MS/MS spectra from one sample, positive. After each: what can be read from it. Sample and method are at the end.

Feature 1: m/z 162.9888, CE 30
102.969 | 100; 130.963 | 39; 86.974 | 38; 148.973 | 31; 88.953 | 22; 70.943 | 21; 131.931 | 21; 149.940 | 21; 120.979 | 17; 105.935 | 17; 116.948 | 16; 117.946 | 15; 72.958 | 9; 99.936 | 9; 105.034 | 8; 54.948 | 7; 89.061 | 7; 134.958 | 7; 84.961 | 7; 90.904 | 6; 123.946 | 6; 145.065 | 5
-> Reads as inorganic or metal-containing ion. (p = 0.80). Observed at 12.9 min.

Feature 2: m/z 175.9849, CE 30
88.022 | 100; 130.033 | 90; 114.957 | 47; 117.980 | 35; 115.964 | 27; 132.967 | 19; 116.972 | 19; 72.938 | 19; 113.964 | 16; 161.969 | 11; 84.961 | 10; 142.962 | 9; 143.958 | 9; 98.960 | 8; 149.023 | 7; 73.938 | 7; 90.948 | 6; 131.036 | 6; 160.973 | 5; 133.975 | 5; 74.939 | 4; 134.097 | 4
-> Reads as inorganic or metal-containing ion. This scan alone may not settle the call. (p = 0.78). Observed at 12.9 min.

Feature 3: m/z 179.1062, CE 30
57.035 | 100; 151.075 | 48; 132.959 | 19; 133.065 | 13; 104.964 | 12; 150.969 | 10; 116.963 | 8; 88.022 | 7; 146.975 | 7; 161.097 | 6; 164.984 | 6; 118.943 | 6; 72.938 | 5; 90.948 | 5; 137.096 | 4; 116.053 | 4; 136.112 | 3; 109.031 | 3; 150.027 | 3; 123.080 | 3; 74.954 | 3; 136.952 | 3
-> Best ion formula, uncertain: C11H15O2+. May be an in-source fragment. (p = 0.82). Observed at 12.7 min.
Fragment ions: 57.035 C3H5O+ (C8H10O lost) | 133.065 C9H9O+ (C2H6O lost) | 137.096 C9H13O+ (C2H2O lost) | 151.075 C9H11O2+ (C2H4 lost) | 161.097 C11H13O+ (H2O lost)

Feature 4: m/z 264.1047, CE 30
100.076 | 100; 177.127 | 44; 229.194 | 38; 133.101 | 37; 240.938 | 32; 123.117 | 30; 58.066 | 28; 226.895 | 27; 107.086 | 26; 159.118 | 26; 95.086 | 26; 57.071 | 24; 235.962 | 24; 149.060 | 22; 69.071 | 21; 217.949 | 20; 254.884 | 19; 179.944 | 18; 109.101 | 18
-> Small ions: 159.118 C12H15+, 133.101 C10H13+, 109.101 C8H13+, 107.086 C8H11+, 100.076 C5H10NO+, 95.086 C7H11+, 57.071 C4H9+. Formula: undetermined. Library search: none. Observed at 12.9 min.

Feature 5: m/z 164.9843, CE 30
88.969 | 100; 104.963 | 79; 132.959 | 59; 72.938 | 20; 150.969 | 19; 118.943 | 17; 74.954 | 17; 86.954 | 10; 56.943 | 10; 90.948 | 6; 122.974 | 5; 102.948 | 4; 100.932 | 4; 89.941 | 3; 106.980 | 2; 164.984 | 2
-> Reads as inorganic or metal-containing ion. (p = 0.80). Observed at 12.9 min.

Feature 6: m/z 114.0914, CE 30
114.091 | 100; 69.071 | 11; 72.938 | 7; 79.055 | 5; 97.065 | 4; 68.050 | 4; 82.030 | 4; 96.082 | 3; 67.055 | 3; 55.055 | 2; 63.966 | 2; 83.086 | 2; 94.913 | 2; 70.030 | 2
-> Likely formula C6H11NO ([M+H]+, ion C6H12NO+). (p = 0.77). Observed at 12.8 min.
Chance of each structure: Caprolactam, OC1=NCCCCC1 as [M+H]+: 0.26 | Aminocaproic acid, NCCCCCC(=O)O as [M+H-H2O]+: 0.06 | not listed: 0.68
Fragment ions: 55.055 C4H7+ (C2H5NO lost) | 67.055 C5H7+ (CH5NO lost) | 68.050 C4H6N+ (C2H6O lost) | 69.071 C5H9+ (CH3NO lost) | 70.030 C3H4NO+ (C3H8 lost) | 79.055 C6H7+ (H2O + NH3 lost) | 96.082 C6H10N+ (H2O lost) | 97.065 C6H9O+ (NH3 lost) | 114.091 precursor

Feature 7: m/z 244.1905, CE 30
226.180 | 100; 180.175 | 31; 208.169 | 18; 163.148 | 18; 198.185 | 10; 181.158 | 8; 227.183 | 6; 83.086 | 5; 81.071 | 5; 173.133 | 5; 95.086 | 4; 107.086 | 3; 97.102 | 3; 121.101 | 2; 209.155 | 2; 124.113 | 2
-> Likely formula C13H25NO3 ([M+H]+, ion C13H26NO3+). Observed at 12.9 min.

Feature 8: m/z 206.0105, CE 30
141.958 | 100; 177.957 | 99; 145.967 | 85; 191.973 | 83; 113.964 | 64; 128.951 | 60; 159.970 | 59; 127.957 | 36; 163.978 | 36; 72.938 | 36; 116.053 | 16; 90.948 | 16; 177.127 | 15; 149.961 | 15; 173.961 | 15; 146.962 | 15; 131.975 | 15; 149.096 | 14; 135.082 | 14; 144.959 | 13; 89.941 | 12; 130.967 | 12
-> Reads as inorganic or metal-containing ion. (p = 0.80). Observed at 12.8 min.

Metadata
Organism or sample type: Homo sapiens
Instrument: Agilent 6545 QTOF
Extract: 80% methanol
Material: breast cancer cells
Strain: MDA-MB-231
Genotype: control (empty vector)
Run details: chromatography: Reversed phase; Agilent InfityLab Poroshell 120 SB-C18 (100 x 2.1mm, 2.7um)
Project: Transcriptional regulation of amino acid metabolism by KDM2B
